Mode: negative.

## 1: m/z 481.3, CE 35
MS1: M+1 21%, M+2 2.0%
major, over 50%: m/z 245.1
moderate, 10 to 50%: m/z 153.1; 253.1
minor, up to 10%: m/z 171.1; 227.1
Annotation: Ion formula C22H42O9P-; adduct and structure open. This scan alone may not settle the call. RT 36.3 min.

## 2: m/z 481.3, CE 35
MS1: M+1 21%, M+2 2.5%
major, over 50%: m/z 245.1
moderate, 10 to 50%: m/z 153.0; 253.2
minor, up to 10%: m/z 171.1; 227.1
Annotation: Tentatively the lipid LPG 16:1 (C22H43O9P, [M-H]-). This scan alone may not settle the call. Estimated probability 0.78. RT 36.3 min.

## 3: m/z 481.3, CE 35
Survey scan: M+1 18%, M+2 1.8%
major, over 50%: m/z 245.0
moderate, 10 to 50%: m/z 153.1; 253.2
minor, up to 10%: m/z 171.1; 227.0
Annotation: Ion formula C22H42O9P-; adduct and structure open. This scan alone may not settle the call. RT 36.4 min.

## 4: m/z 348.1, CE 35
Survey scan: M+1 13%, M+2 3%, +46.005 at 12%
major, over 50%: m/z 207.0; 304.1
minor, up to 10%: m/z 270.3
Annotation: [M-H]- of C16H19N3O4S; a weak lead is Ampicillin, CC1(C)SC2C(NC(=O)C(N)c3ccccc3)C(=O)N2C1C(=O)O or something close to it. This scan alone may not settle the call. Estimated probability 0.56. RT 36.5 min.
Ranked candidates for C16H19N3O4S [M-H]-: Ampicillin, CC1(C)SC2C(NC(=O)C(N)c3ccccc3)C(=O)N2C1C(=O)O, p=0.56; CC1(C)SC2CN(NC(=O)Cc3ccccc3)C(=O)N2C1C(=O)O, p=0.06; Penicillin T, CC1(C)SC2C(NC(=O)Cc3ccc(N)cc3)C(=O)N2C1C(=O)O, p=0.06; cephradine, CC1=C(C(=O)O)N2C(=O)C(NC(=O)C(N)C3=CCC=CC3)C2SC1, p=0.04; none of these, p=0.28

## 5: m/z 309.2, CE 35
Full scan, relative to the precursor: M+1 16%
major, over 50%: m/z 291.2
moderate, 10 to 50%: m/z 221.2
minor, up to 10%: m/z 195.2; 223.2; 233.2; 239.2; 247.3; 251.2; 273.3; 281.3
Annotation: Ion formula probably C18H29O4-. This scan alone may not settle the call. RT 37.2 min.

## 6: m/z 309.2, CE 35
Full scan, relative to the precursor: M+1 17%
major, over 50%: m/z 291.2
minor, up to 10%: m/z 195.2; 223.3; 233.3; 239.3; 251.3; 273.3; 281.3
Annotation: Ion formula probably C18H29O4-. This scan alone may not settle the call. RT 37.2 min.

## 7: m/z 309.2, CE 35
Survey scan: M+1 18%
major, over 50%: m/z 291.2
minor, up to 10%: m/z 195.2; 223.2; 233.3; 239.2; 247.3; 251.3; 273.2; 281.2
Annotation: Ion formula probably C18H29O4-. This scan alone may not settle the call. RT 37.2 min.

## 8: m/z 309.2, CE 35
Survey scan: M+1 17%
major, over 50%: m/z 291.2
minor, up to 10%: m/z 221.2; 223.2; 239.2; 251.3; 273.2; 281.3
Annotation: Ion formula probably C18H29O4-. This scan alone may not settle the call. Estimated probability 0.88. RT 37.3 min.

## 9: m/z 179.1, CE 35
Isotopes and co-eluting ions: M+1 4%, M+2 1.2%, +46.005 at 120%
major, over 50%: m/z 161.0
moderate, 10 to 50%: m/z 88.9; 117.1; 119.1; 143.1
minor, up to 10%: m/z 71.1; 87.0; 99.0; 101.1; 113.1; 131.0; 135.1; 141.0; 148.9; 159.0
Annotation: Ion formula probably C6H11O6-. Estimated probability 0.55. RT 37.3 min.

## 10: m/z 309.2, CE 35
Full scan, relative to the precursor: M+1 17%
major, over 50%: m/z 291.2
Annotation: Ion formula probably C18H29O4-. This scan alone may not settle the call. RT 37.3 min.

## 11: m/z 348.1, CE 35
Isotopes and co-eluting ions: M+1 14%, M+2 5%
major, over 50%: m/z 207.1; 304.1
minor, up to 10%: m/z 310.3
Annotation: [M-H]- of C16H19N3O4S; a weak lead is Ampicillin, CC1(C)SC2C(NC(=O)C(N)c3ccccc3)C(=O)N2C1C(=O)O or something close to it. This scan alone may not settle the call. Estimated probability 0.68. RT 37.4 min.
Ranked candidates for C16H19N3O4S [M-H]-: Ampicillin, CC1(C)SC2C(NC(=O)C(N)c3ccccc3)C(=O)N2C1C(=O)O, p=0.68; Penicillin T, CC1(C)SC2C(NC(=O)Cc3ccc(N)cc3)C(=O)N2C1C(=O)O, p=0.03; none of these, p=0.29

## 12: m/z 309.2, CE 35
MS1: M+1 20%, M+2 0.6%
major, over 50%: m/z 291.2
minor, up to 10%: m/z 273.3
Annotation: Ion formula probably C18H29O4-. This scan alone may not settle the call. RT 37.4 min.

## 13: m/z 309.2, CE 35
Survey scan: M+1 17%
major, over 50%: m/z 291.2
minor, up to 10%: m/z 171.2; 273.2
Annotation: Ion formula probably C18H29O4-. This scan alone may not settle the call. RT 37.5 min.

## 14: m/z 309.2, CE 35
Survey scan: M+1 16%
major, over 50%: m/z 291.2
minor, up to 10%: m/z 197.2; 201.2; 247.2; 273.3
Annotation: Ion formula probably C18H29O4-. This scan alone may not settle the call. RT 37.5 min.

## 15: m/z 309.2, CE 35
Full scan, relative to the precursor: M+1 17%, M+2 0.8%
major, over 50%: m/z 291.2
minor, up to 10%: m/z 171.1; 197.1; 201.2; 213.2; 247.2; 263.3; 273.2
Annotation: Ion formula probably C18H29O4-. This scan alone may not settle the call. RT 37.5 min.

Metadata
Listed for the study as a whole: Jatropha curcas, blank sample
MS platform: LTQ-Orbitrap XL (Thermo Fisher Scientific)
This injection: isolate: KDRI2022_SE15_JC0002; tissue: fruit; organism: Jatropha curcas; dev stage: stage 2
Data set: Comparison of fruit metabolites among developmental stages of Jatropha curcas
